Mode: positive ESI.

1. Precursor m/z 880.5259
Strong (20-100%): 93.070 [C7H9+]	95.086 [C7H11+]	135.117 [C10H15+]	145.101 [C11H13+]	163.112 [C11H15O+]	227.128 [C12H19O4+]	283.154 [C15H23O5+]	313.274 [C19H37O3+]	521.384 [C31H53O6+]. Weak (0-20%): 61.029	67.055 [C5H7+]	69.071 [C5H9+]	71.086 [C5H11+]	79.055 [C6H7+]	81.071 [C6H9+]	83.086 [C6H11+]	85.029	85.102 [C6H13+]	91.055 [C7H7+]	95.050	97.029 [C5H5O2+]	97.066	97.102	99.044	105.070 [C8H9+]	107.050 [C7H7O+]	107.086 [C8H11+]	109.102 [C8H13+]	117.070 [C9H9+]	119.086 [C9H11+]	121.065	121.101 [C9H13+]	123.117	181.122 [C11H17O2+]	314.278	522.387.
Annotation: Ion C43H78NO17+, likely [M+NH4]+ of C43H74O17; structure open. CE 27.5.

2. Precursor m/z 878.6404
Strong (20-100%): 71.086 [C5H11+]	85.102 [C6H13+]	87.045 [C4H7O2+]	89.060 [C4H9O2+]	133.086 [C6H13O3+]	177.112 [C8H17O4+]. Weak (0-20%): 67.055	69.071	70.088	73.029	73.065	74.097	83.086	97.102	99.117 [C7H15+]	101.096	107.071	113.060	113.133 [C8H17+]	117.091 [C6H13O2+]	130.086	131.070 [C6H11O3+]	155.180 [C11H23+]	161.117	173.118	175.097 [C8H15O4+]	213.221 [C14H29O+]	219.122	221.138 [C10H21O5+]	265.165	271.262	283.176	353.218	371.228	591.357	878.641 [C43H92NO16+ precursor].
Annotation: [M+NH4]+ of C43H88O16; a weak lead is CCCCCCCCCCCCCOCCOCCOCCOCCOCCOCCOCCOCCOCCOCCOCCOCCOCCOCCOCCO or something close to it. CE 27.5.
Possible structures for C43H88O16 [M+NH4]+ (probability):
  CCCCCCCCCCCCCOCCOCCOCCOCCOCCOCCOCCOCCOCCOCCOCCOCCOCCOCCOCCO, p=28%
  CC(C)CCCCCCCCCCOCCOCCOCCOCCOCCOCCOCCOCCOCCOCCOCCOCCOCCOCCOCCO, p=7%
  something else, p=65%

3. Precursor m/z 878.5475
Strong (20-100%): 79.055 [C6H7+]	81.071 [C6H9+]	93.070 [C7H9+]	281.175 [C16H25O4+]	313.274 [C19H37O3+]	519.405 [C32H55O5+]. Weak (0-20%): 61.029	67.055 [C5H7+]	69.071 [C5H9+]	71.086 [C5H11+]	81.034	83.050 [C5H7O+]	83.086 [C6H11+]	85.029	85.102 [C6H13+]	91.055 [C7H7+]	95.050 [C6H7O+]	95.086 [C7H11+]	97.102	105.070 [C8H9+]	107.049	107.086 [C8H11+]	109.066	109.102 [C8H13+]	117.070	119.086 [C9H11+]	129.070 [C10H9+]	133.101	143.086	145.101	147.117 [C11H15+]	161.133 [C12H17+]	171.117 [C13H15+]	189.128 [C13H17O+]	207.138 [C13H19O2+]	520.407.
Annotation: Ion C44H80NO16+, likely [M+NH4]+ of C44H76O16; structure open. CE 27.5.

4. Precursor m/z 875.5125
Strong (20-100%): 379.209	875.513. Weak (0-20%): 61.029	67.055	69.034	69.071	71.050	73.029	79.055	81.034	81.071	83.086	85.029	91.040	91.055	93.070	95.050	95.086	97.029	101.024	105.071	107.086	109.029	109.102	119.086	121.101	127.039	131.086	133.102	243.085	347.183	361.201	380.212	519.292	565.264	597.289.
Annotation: Fragments with one fitting formula: 127.039 C6H7O3+, 121.101 C9H13+, 109.102 C8H13+, 107.086 C8H11+, 97.029 C5H5O2+, 93.070 C7H9+, 91.055 C7H7+, 91.040 C3H7O3+. CE 27.5.

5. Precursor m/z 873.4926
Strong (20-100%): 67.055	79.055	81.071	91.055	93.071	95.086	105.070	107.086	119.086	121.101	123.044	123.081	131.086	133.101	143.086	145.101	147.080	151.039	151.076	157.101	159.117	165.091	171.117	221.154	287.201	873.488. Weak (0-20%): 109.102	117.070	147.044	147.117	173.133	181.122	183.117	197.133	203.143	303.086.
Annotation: Fragments with one fitting formula: 173.133 C13H17+, 171.117 C13H15+, 165.091 C10H13O2+, 159.117 C12H15+, 157.101 C12H13+, 151.076 C9H11O2+, 147.117 C11H15+, 145.101 C11H13+, 143.086 C11H11+, 133.101 C10H13+, 131.086 C10H11+, 123.081 C8H11O+, 123.044 C7H7O2+, 121.101 C9H13+, 119.086 C9H11+, 117.070 C9H9+, 109.102 C8H13+, 107.086 C8H11+, 105.070 C8H9+, 95.086 C7H11+, 91.055 C7H7+. Often a marker: 91.055 (benzyl or tropylium); isomers are possible. CE 27.5.

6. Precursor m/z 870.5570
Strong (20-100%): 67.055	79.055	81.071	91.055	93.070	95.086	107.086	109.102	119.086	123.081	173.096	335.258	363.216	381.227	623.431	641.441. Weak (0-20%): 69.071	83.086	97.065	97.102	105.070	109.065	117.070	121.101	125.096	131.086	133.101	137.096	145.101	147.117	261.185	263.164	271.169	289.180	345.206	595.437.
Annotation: Fragments with one fitting formula: 147.117 C11H15+, 145.101 C11H13+, 137.096 C9H13O+, 133.101 C10H13+, 131.086 C10H11+, 125.096 C8H13O+, 123.081 C8H11O+, 121.101 C9H13+, 119.086 C9H11+, 117.070 C9H9+, 109.102 C8H13+, 109.065 C7H9O+, 107.086 C8H11+, 105.070 C8H9+, 97.102 C7H13+, 97.065 C6H9O+, 95.086 C7H11+, 93.070 C7H9+, 91.055 C7H7+. Often a marker: 91.055 (benzyl or tropylium); isomers are possible. CE 27.5.

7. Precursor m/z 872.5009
Strong (20-100%): 67.055 [C5H7+]	79.055 [C6H7+]	81.071 [C6H9+]	91.055 [C7H7+]	93.070 [C7H9+]	95.086 [C7H11+]	105.070 [C8H9+]	133.101 [C10H13+]	253.143 [C14H21O4+]	335.258 [C21H35O3+]	513.358 [C32H49O5+]. Weak (0-20%): 69.071 [C5H9+]	83.050	83.086	85.029 [C4H5O2+]	95.050 [C6H7O+]	107.086 [C8H11+]	109.102 [C8H13+]	117.070 [C9H9+]	119.086 [C9H11+]	121.101 [C9H13+]	123.117 [C9H15+]	131.086 [C10H11+]	135.117 [C10H15+]	143.085 [C11H11+]	145.101 [C11H13+]	147.117 [C11H15+]	151.112 [C10H15O+]	159.117 [C12H15+]	161.096 [C11H13O+]	165.091 [C10H13O2+]	173.132 [C13H17+]	221.153 [C14H21O2+]	261.222 [C18H29O+]	287.201 [C19H27O2+]	514.362.
Annotation: Ion formula probably C44H74NO16+. CE 27.5.

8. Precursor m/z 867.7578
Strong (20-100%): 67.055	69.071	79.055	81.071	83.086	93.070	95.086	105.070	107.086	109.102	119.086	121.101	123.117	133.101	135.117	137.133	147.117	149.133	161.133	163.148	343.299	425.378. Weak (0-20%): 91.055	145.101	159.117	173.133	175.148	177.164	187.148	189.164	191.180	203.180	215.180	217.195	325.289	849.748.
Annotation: Mass differences fit H2O to 849.748. Fragments with one fitting formula: 173.133 C13H17+, 163.148 C12H19+, 161.133 C12H17+, 159.117 C12H15+, 149.133 C11H17+, 147.117 C11H15+, 145.101 C11H13+, 137.133 C10H17+, 135.117 C10H15+, 133.101 C10H13+, 123.117 C9H15+, 121.101 C9H13+, 119.086 C9H11+, 109.102 C8H13+, 107.086 C8H11+, 105.070 C8H9+, 95.086 C7H11+, 93.070 C7H9+, 91.055 C7H7+. Often a marker: 91.055 (benzyl or tropylium); isomers are possible. CE 27.5.

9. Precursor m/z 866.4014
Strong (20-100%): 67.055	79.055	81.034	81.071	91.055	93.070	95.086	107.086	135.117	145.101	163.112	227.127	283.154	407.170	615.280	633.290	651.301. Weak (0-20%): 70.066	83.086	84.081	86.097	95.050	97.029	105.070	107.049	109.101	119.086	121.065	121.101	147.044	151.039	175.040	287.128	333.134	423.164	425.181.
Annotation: Fragments with one fitting formula: 163.112 C11H15O+, 145.101 C11H13+, 135.117 C10H15+, 121.101 C9H13+, 121.065 C8H9O+, 119.086 C9H11+, 109.101 C8H13+, 107.049 C7H7O+, 105.070 C8H9+, 97.029 C5H5O2+, 95.086 C7H11+, 93.070 C7H9+, 91.055 C7H7+, 86.097 C5H12N+, 83.086 C6H11+, 81.034 C5H5O+. Often a marker: 91.055 (benzyl or tropylium); isomers are possible. CE 27.5.

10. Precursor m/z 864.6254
Strong (20-100%): 71.086 [C5H11+]	85.102 [C6H13+]	87.045 [C4H7O2+]	89.060 [C4H9O2+]	133.086 [C6H13O3+]	177.112 [C8H17O4+]. Weak (0-20%): 69.071	73.029	73.066	81.071	83.086	93.070	97.102	99.117 [C7H15+]	101.097	103.076	107.071	117.091 [C6H13O2+]	129.091	130.086	131.071 [C6H11O3+]	141.164 [C10H21+]	161.117	175.096 [C8H15O4+]	184.074	199.206 [C13H27O+]	219.124	221.138 [C10H21O5+]	223.153	257.248 [C16H33O2+]	265.166	313.274	353.217	591.360 [C26H55O14+]	779.458	864.627 [C42H90NO16+ precursor].
Annotation: Ion C42H90NO16+, likely [M+NH4]+ of C42H86O16; structure open. Likely class: Organooxygen compounds. CE 27.5.
Possible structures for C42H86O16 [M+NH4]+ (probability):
  CCCCCCCCCCCCOCCOCCOCCOCCOCCOCCOCCOCCOCCOCCOCCOCCOCCOCCOCCO, p=30%
  something else, p=70%

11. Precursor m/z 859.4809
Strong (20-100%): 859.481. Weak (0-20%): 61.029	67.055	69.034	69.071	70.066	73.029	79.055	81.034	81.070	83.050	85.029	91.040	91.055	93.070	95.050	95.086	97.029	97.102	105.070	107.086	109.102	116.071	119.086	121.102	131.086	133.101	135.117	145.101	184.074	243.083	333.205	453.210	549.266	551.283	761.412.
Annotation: Fragments with one fitting formula: 145.101 C11H13+, 135.117 C10H15+, 133.101 C10H13+, 131.086 C10H11+, 121.102 C9H13+, 119.086 C9H11+, 116.071 C5H10NO2+, 107.086 C8H11+, 105.070 C8H9+, 97.102 C7H13+, 97.029 C5H5O2+, 95.086 C7H11+, 95.050 C6H7O+, 93.070 C7H9+, 91.055 C7H7+, 85.029 C4H5O2+, 81.070 C6H9+. Often a marker: 91.055 (benzyl or tropylium); isomers are possible. CE 27.5.

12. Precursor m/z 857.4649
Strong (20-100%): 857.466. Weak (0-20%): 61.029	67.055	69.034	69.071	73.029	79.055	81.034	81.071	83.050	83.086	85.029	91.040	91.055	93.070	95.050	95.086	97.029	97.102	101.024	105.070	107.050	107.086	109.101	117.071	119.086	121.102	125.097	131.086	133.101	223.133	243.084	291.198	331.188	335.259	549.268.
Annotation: Fragments with one fitting formula: 133.101 C10H13+, 125.097 C8H13O+, 121.102 C9H13+, 119.086 C9H11+, 109.101 C8H13+, 107.086 C8H11+, 107.050 C7H7O+, 105.070 C8H9+, 97.029 C5H5O2+, 95.086 C7H11+, 95.050 C6H7O+, 93.070 C7H9+. CE 27.5.

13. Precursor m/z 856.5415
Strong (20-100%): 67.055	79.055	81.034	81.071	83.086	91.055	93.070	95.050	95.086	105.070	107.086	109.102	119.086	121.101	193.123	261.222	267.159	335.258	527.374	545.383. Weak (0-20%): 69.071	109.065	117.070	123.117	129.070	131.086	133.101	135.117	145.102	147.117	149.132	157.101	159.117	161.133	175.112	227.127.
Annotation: Fragments with one fitting formula: 161.133 C12H17+, 159.117 C12H15+, 149.132 C11H17+, 147.117 C11H15+, 145.102 C11H13+, 135.117 C10H15+, 133.101 C10H13+, 131.086 C10H11+, 129.070 C10H9+, 123.117 C9H15+, 121.101 C9H13+, 119.086 C9H11+, 117.070 C9H9+, 109.102 C8H13+, 109.065 C7H9O+, 107.086 C8H11+, 105.070 C8H9+, 95.086 C7H11+, 95.050 C6H7O+, 93.070 C7H9+, 91.055 C7H7+. Often a marker: 91.055 (benzyl or tropylium); isomers are possible. CE 27.5.

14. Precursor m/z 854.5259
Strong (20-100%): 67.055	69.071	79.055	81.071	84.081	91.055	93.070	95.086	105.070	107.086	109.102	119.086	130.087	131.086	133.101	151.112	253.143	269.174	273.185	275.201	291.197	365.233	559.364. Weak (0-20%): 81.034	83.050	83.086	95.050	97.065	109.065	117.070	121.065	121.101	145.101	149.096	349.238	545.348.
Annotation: Fragments with one fitting formula: 151.112 C10H15O+, 149.096 C10H13O+, 145.101 C11H13+, 133.101 C10H13+, 131.086 C10H11+, 130.087 C6H12NO2+, 121.101 C9H13+, 121.065 C8H9O+, 119.086 C9H11+, 117.070 C9H9+, 109.102 C8H13+, 109.065 C7H9O+, 107.086 C8H11+, 105.070 C8H9+, 97.065 C6H9O+, 95.086 C7H11+, 95.050 C6H7O+, 93.070 C7H9+, 91.055 C7H7+. Often a marker: 91.055 (benzyl or tropylium); isomers are possible. CE 27.5.

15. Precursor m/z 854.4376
Strong (20-100%): 81.071 [C6H9+]	91.055 [C7H7+]	105.070 [C8H9+]	119.086 [C9H11+]	123.117 [C9H15+]	147.117 [C11H15+]	165.128 [C11H17O+]	267.159 [C15H23O4+]	285.170 [C15H25O5+]	495.296 [C27H43O8+]. Weak (0-20%): 61.029 [C2H5O2+]	67.055 [C5H7+]	69.071 [C5H9+]	71.050	79.055 [C6H7+]	83.050 [C5H7O+]	83.086 [C6H11+]	85.029 [C4H5O2+]	85.065 [C5H9O+]	91.040	93.070 [C7H9+]	95.049	95.086 [C7H11+]	97.065 [C6H9O+]	99.081	107.086 [C8H11+]	109.065 [C7H9O+]	121.101 [C9H13+]	123.081 [C8H11O+]	127.076	133.101	175.112	183.138	229.144 [C12H21O4+]	477.285 [C27H41O7+]	496.297.
Annotation: Ion C39H68NO19+, likely [M+NH4]+ of C39H64O19; structure open. CE 27.5.

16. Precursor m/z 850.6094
Strong (20-100%): 71.086 [C5H11+]	85.102 [C6H13+]	87.045 [C4H7O2+]	89.060 [C4H9O2+]	133.086 [C6H13O3+]	177.112 [C8H17O4+]. Weak (0-20%): 59.050 [C3H7O+]	67.055 [C5H7+]	69.071	70.066	73.029	73.066 [C4H9O+]	79.055	81.034	81.071	83.086	91.055	93.070	99.117	103.076 [C5H11O2+]	105.070	109.102	116.071	117.091	130.086	131.071 [C6H11O3+]	141.164	149.023	175.097 [C8H15O4+]	193.050	199.206 [C13H27O+]	221.139 [C10H21O5+]	243.232 [C15H31O2+]	256.264	635.386	850.615 [C41H88NO16+ precursor].
Annotation: [M+NH4]+ of C41H84O16; a weak lead is CCCCCCCCCCCOCCOCCOCCOCCOCCOCCOCCOCCOCCOCCOCCOCCOCCOCCOCCO or something close to it. CE 27.5.
Possible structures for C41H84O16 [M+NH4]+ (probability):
  CCCCCCCCCCCOCCOCCOCCOCCOCCOCCOCCOCCOCCOCCOCCOCCOCCOCCOCCO, p=40%
  something else, p=60%

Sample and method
Study organism: Tamarindus indica
Acquired on: Q Exactive
Data set: Reference metabolome of Tamarindus indica, several tissues, redundant spectra removed
